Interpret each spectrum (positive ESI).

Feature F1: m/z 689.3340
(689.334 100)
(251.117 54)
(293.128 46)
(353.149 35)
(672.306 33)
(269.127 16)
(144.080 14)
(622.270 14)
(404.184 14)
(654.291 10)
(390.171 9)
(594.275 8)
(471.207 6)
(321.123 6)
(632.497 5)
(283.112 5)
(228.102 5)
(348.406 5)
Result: By mass alone: 144.080 C10H10N+. Formula candidates: C41H45N4O6+, score 0.49. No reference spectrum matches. It comes off at 5.6 min.

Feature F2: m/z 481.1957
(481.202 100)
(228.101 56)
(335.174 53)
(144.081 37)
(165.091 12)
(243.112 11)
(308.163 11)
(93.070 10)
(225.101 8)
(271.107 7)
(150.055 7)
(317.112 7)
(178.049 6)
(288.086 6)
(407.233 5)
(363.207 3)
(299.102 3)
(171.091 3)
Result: Formula candidates: C26H29N2O7+, score 0.67. If right, neutral C26H28N2O7, [M+H]+. Under C26H29N2O7+: fragment formulas: 363.207 C23H27N2O2+, 335.174 C21H23N2O2+, 317.112 C16H17N2O5+, 308.163 C20H22NO2+, 299.102 C16H15N2O4+, 288.086 C15H14NO5+, 271.107 C15H15N2O3+, 243.112 C14H15N2O2+, 228.101 C14H14NO2+, 225.101 C14H13N2O+, 178.049 C9H8NO3+, 171.091 C11H11N2+, 165.091 C10H13O2+, 150.055 C8H8NO2+, 144.081 C10H10N+, 93.070 C7H9+. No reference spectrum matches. It comes off at 5.6 min.

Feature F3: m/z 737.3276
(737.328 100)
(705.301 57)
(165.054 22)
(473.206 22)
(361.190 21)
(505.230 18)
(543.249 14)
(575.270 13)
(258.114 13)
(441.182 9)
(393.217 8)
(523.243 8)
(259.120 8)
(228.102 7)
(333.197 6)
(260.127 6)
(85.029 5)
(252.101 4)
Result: Precursor loses CH4O to 705.301. By mass alone: 85.029 C4H5O2+. Formula: undetermined. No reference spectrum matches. It comes off at 5.6 min.

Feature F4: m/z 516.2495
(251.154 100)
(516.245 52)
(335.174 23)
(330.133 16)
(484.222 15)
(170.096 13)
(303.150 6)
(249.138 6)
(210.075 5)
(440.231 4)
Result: By mass alone: 170.096 C12H12N+. Formula candidates: C30H34N3O5+, score 0.20. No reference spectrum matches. It comes off at 5.5 min.

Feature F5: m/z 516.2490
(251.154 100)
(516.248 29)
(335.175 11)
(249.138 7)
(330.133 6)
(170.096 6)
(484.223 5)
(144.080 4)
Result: By mass alone: 170.096 C12H12N+. Formula candidates: C30H34N3O5+, score 0.15. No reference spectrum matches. It comes off at 5.5 min.

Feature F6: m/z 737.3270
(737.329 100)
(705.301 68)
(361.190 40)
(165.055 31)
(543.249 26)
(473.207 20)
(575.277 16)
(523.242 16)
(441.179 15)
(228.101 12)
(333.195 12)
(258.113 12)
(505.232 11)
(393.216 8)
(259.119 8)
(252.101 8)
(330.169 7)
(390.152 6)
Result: Tentative composition C35H52NaO15+. What was isolated is the M+2 isotope of that ion. It comes off at 5.5 min.

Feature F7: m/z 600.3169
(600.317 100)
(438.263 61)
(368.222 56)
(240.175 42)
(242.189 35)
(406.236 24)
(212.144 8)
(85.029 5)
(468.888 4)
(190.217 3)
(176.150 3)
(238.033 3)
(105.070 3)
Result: Precursor loses C6H10O5 to 438.263. Formula candidates: C33H46NO9+, score 0.67. Under C33H46NO9+: fragment formulas: 438.263 C27H36NO4+, 406.236 C26H32NO3+, 368.222 C23H30NO3+, 242.189 C17H24N+, 240.175 C17H22N+, 212.144 C15H18N+, 105.070 C8H9+, 85.029 C4H5O2+. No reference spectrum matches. It comes off at 5.5 min.

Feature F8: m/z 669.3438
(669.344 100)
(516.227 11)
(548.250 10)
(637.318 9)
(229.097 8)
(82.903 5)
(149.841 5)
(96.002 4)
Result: Tentative composition C32H54NaO13+. A better scan would help confirm this. It comes off at 5.6 min.

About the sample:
Sample origin: Catharanthus roseus
MS platform: Orbitrap Fusion
Setting: botanical garden, adult live plants
Material: stem
Study: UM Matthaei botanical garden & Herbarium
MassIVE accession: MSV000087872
